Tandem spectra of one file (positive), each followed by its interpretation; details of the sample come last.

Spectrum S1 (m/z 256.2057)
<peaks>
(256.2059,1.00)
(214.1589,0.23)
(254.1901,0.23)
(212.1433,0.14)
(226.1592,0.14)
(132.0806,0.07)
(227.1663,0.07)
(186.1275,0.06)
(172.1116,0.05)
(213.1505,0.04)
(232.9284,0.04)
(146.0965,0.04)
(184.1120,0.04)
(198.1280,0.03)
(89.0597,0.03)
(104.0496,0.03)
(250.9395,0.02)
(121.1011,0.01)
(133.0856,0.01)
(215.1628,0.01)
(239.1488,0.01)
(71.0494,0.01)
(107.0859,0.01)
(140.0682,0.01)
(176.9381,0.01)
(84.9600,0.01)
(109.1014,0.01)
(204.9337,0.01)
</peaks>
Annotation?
Tentatively 3,5-diethyl-1-phenyl-2-propyl-2H-pyridine, CCCC1C(CC)=CC(CC)=CN1c1ccccc1 (C18H25N, [M+H]+). (p = 0.55). RT = 6.6 min.
Structure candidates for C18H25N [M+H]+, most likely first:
3,5-diethyl-1-phenyl-2-propyl-2H-pyridine, CCCC1C(CC)=CC(CC)=CN1c1ccccc1 0.55
4,5-diethyl-1-phenyl-2-propyl-2H-pyridine, CCCC1C=C(CC)C(CC)=CN1c1ccccc1 0.03
none of these 0.42
Annotated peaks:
104.0496 = C7H6N+ (loss of C11H20)
107.0859 = C8H11+ (loss of C10H15N)
109.1014 = C8H13+ (loss of C10H13N)
121.1011 = C9H13+ (loss of C9H13N)
132.0806 = C9H10N+ (loss of C9H16)
146.0965 = C10H12N+ (loss of C8H14)
172.1116 = C12H14N+ (loss of C6H12)
184.1120 = C13H14N+ (loss of C5H12)
186.1275 = C13H16N+ (loss of C5H10)
198.1280 = C14H16N+ (loss of C4H10)
212.1433 = C15H18N+ (loss of C3H8)
213.1505 = C15H19N+•
214.1589 = C15H20N+ (loss of C3H6)
226.1592 = C16H20N+ (loss of C2H6)
227.1663 = C16H21N+•
256.2059 = C18H26N+ precursor

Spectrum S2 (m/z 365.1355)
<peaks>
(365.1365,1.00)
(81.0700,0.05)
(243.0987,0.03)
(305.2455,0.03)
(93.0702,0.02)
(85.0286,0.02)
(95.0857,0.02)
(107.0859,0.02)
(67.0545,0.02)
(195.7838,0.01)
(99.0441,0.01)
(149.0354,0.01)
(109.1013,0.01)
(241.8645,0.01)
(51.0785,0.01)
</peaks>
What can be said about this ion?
Tentative composition C20H22NaO5+. (p = 0.66). RT = 6.6 min.
Annotated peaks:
67.0545 = C5H7+
81.0700 = C6H9+
85.0286 = C4H5O2+
93.0702 = C7H9+
95.0857 = C7H11+
99.0441 = C5H7O2+
107.0859 = C8H11+
109.1013 = C8H13+
243.0987 = C13H16NaO3+ (loss of C7H6O2)
365.1365 = C20H22NaO5+ precursor

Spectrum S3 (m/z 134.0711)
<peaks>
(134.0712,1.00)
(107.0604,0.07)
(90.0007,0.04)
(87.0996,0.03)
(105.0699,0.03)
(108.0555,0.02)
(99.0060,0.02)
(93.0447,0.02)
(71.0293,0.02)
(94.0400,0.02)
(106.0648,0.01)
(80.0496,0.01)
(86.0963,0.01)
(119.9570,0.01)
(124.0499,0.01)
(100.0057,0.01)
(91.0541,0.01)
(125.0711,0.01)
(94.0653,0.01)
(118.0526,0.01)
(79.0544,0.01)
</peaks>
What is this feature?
C7H8N3+; most likely C7H7N3 as [M+H]+. No structure assigned. RT = 6.6 min

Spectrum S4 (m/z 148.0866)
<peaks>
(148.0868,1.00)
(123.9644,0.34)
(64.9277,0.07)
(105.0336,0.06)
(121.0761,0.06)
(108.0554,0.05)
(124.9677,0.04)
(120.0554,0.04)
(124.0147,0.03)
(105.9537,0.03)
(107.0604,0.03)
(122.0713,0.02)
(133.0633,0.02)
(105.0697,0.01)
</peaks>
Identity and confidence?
Tentative composition C8H10N3+. RT = 6.6 min

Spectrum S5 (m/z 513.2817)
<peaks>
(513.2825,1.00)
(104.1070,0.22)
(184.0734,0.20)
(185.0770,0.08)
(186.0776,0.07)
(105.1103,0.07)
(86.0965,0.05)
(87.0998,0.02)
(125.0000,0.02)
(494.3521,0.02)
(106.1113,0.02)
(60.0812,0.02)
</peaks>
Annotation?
Low-mass fragments fit 104.1070 C5H14NO+, 86.0965 C5H12N+, 60.0812 C3H10N+. Commonly read as 104.1070 (choline), though other structures fit. RT = 6.6 min

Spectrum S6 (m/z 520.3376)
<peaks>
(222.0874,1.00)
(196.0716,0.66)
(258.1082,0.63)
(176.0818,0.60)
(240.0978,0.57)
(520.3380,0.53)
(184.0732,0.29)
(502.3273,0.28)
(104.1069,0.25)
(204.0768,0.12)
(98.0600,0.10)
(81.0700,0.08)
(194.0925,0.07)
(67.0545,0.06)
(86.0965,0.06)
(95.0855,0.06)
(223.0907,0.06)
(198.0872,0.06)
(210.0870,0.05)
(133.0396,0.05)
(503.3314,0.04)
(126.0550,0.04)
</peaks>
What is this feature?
Tentative composition C26H51NO7P+. A better scan would help confirm this. RT = 6.6 min

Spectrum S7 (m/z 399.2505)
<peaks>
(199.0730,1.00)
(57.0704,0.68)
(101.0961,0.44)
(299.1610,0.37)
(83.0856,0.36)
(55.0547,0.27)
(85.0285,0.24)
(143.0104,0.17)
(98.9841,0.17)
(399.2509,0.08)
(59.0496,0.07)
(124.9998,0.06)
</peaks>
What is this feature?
[M+H]+ of C18H39O7P, probably Tri(butoxyethyl)phosphate, CCCCOCCOP(=O)(OCCOCCCC)OCCOCCCC. (p = 0.86). RT = 6.6 min.
Structure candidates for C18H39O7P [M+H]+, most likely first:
Tri(butoxyethyl)phosphate, CCCCOCCOP(=O)(OCCOCCCC)OCCOCCCC 0.86
none of these 0.14
Annotated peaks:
55.0547 = C4H7+
57.0704 = C4H9+ (*CCCC)
59.0496 = C3H7O+
83.0856 = C6H11+
85.0285 = C4H5O2+
98.9841 = H4O4P+
101.0961 = C6H13O+ (*CCOCCCC)
124.9998 = C2H6O4P+
143.0104 = C2H8O5P+
199.0730 = C6H16O5P+
299.1610 = C12H28O6P+ (*OP(=O)(OCCOCCCC)OCCOCCCC)
399.2509 = C18H40O7P+ precursor

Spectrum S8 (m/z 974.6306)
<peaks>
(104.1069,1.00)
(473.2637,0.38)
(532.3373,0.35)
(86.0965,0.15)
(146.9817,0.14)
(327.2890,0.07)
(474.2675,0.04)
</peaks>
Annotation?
Low-mass fragments fit 104.1069 C5H14NO+, 86.0965 C5H12N+. Commonly read as 104.1069 (choline), though other structures fit. RT = 6.6 min

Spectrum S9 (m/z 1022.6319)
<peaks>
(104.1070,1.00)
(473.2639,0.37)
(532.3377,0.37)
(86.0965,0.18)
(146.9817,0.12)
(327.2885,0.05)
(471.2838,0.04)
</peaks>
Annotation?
Low-mass fragments fit 104.1070 C5H14NO+, 86.0965 C5H12N+. Commonly read as 104.1070 (choline), though other structures fit. RT = 6.6 min

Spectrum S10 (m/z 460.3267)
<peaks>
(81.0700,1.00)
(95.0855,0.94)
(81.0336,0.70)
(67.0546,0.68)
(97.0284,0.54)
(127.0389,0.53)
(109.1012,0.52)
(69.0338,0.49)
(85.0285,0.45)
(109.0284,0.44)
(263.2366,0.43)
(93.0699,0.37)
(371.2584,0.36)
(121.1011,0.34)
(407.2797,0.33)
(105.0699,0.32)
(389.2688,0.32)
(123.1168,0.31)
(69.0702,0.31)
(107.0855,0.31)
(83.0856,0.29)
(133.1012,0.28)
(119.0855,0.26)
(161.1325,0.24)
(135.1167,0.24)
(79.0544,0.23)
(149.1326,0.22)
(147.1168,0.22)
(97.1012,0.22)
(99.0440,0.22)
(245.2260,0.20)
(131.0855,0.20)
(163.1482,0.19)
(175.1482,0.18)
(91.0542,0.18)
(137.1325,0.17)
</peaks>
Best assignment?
Tentatively the lipid FA 18:2 ester of glucose (C24H42O7, [M+NH4]+). (p = 0.51). RT = 6.6 min.
Annotated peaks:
67.0546 = C5H7+
69.0338 = C4H5O+
69.0702 = C5H9+
79.0544 = C6H7+
81.0336 = C5H5O+
81.0700 = C6H9+
83.0856 = C6H11+
85.0285 = C4H5O2+
91.0542 = C7H7+
93.0699 = C7H9+
95.0855 = C7H11+
97.0284 = C5H5O2+
97.1012 = C7H13+
99.0440 = C5H7O2+
105.0699 = C8H9+
107.0855 = C8H11+
109.0284 = C6H5O2+
109.1012 = C8H13+
119.0855 = C9H11+
121.1011 = C9H13+
123.1168 = C9H15+
127.0389 = C6H7O3+
131.0855 = C10H11+
133.1012 = C10H13+
135.1167 = C10H15+
137.1325 = C10H17+
147.1168 = C11H15+
149.1326 = C11H17+
161.1325 = C12H17+
163.1482 = C12H19+
175.1482 = C13H19+
245.2260 = C18H29+
263.2366 = C18H31O+ (loss of C6H15NO6)
371.2584 = C24H35O3+ (loss of H11NO4)
389.2688 = C24H37O4+ (loss of H9NO3)
407.2797 = C24H39O5+ (loss of 2 H2O + NH3)

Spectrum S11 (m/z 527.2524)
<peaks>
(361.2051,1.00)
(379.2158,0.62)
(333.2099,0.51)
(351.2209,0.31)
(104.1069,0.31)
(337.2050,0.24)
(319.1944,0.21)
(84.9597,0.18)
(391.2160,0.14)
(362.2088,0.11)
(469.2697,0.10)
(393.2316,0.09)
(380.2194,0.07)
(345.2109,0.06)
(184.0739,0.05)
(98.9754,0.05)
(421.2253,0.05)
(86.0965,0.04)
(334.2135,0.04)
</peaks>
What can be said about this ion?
Neutral losses: C6H8O6 to 351.2209. Low-mass fragments fit 104.1069 C5H14NO+. Commonly read as 104.1069 (choline), though other structures fit. RT = 6.6 min

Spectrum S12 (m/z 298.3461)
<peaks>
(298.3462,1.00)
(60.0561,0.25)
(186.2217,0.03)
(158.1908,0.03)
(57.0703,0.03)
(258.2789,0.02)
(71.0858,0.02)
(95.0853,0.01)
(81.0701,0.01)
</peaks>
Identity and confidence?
Tentative composition C20H44N+. A better scan would help confirm this. RT = 6.6 min

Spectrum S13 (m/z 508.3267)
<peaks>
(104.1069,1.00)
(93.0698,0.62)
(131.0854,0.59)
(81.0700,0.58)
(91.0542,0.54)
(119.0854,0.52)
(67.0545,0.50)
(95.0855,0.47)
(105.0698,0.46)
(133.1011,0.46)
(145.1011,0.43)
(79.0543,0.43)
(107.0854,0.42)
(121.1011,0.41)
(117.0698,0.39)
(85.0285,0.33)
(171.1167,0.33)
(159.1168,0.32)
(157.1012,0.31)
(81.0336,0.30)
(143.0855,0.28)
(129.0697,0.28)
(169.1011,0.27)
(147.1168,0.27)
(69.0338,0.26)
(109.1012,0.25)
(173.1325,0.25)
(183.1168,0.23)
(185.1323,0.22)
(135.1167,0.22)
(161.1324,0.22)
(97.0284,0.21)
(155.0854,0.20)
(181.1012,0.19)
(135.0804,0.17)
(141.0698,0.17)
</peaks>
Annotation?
Tentative composition C28H46NO7+. (p = 0.89). RT = 6.6 min.
Annotated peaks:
67.0545 = C5H7+
69.0338 = C4H5O+
79.0543 = C6H7+
81.0336 = C5H5O+
81.0700 = C6H9+
85.0285 = C4H5O2+
91.0542 = C7H7+
93.0698 = C7H9+
95.0855 = C7H11+
97.0284 = C5H5O2+
104.1069 = C5H14NO+
105.0698 = C8H9+
107.0854 = C8H11+
109.1012 = C8H13+
117.0698 = C9H9+
119.0854 = C9H11+
121.1011 = C9H13+
129.0697 = C10H9+
131.0854 = C10H11+
133.1011 = C10H13+
135.0804 = C9H11O+
135.1167 = C10H15+
141.0698 = C11H9+
143.0855 = C11H11+
145.1011 = C11H13+
147.1168 = C11H15+
155.0854 = C12H11+
157.1012 = C12H13+
159.1168 = C12H15+
161.1324 = C12H17+
169.1011 = C13H13+
171.1167 = C13H15+
173.1325 = C13H17+
181.1012 = C14H13+
183.1168 = C14H15+
185.1323 = C14H17+

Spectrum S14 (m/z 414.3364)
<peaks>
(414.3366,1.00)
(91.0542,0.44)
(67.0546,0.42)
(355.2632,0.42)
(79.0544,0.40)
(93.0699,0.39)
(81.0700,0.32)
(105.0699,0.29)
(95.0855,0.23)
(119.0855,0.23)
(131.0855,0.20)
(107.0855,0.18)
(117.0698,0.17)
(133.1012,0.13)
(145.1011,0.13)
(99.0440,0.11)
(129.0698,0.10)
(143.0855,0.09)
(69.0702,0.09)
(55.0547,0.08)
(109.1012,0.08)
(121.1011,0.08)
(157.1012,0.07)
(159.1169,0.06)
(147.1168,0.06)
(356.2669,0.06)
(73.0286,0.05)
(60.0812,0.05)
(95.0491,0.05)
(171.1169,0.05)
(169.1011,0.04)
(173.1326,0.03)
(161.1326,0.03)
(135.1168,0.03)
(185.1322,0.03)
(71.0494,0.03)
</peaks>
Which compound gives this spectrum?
Likely the lipid FA 22:6 ester of choline (C27H44NO2, [M]+). (p = 0.75). RT = 6.6 min.
Annotated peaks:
55.0547 = C4H7+
60.0812 = C3H10N+
67.0546 = C5H7+
69.0702 = C5H9+
71.0494 = C4H7O+
73.0286 = C3H5O2+
79.0544 = C6H7+
81.0700 = C6H9+
91.0542 = C7H7+
93.0699 = C7H9+
95.0491 = C6H7O+
95.0855 = C7H11+
99.0440 = C5H7O2+
105.0699 = C8H9+
107.0855 = C8H11+
109.1012 = C8H13+
117.0698 = C9H9+
119.0855 = C9H11+
121.1011 = C9H13+
129.0698 = C10H9+
131.0855 = C10H11+
133.1012 = C10H13+
135.1168 = C10H15+
143.0855 = C11H11+
145.1011 = C11H13+
147.1168 = C11H15+
157.1012 = C12H13+
159.1169 = C12H15+
161.1326 = C12H17+
169.1011 = C13H13+
171.1169 = C13H15+
173.1326 = C13H17+
185.1322 = C14H17+
355.2632 = C24H35O2+ (loss of C3H9N)
414.3366 = C27H44NO2+ precursor

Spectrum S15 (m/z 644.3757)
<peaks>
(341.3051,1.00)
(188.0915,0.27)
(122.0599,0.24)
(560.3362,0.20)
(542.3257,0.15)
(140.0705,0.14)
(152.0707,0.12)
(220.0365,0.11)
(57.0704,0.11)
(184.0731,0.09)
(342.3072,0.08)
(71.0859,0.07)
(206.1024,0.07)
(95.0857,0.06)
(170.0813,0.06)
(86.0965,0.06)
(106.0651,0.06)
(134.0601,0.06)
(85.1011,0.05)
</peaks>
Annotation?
C29H59NO12P+; most likely C29H58NO12P as [M+H]+. No structure assigned. (p = 0.81). RT = 6.7 min.
Structure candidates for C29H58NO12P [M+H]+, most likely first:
CCCCCCCCCCCCCCCCCC(=O)OCC(O)COP(=O)(O)OCCNCC1(O)OCC(O)C(O)C1O 0.30
CCCCCCCCCCCCCCCCCC(=O)OC(CO)COP(=O)(O)OCCNCC1(O)OCC(O)C(O)C1O 0.19
none of these 0.51
Annotated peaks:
57.0704 = C4H9+
71.0859 = C5H11+
85.1011 = C6H13+
86.0965 = C5H12N+
95.0857 = C7H11+
106.0651 = C7H8N+
122.0599 = C7H8NO+
134.0601 = C8H8NO+
140.0705 = C7H10NO2+
152.0707 = C8H10NO2+
170.0813 = C8H12NO3+
184.0731 = C5H15NO4P+
188.0915 = C8H14NO4+
206.1024 = C8H16NO5+
220.0365 = C7H11NO5P+
341.3051 = C21H41O3+
542.3257 = C28H49NO7P+ (loss of CH10O5)
560.3362 = C28H51NO8P+ (loss of CH8O4)

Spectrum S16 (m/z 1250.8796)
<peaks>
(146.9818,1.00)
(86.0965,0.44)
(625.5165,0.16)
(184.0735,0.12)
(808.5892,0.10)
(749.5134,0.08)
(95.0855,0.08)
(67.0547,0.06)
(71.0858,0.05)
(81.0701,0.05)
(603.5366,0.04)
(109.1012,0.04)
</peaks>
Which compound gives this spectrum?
Low-mass fragments fit 95.0855 C7H11+, 86.0965 C5H12N+, 81.0701 C6H9+, 71.0858 C5H11+, 67.0547 C5H7+. RT = 6.7 min
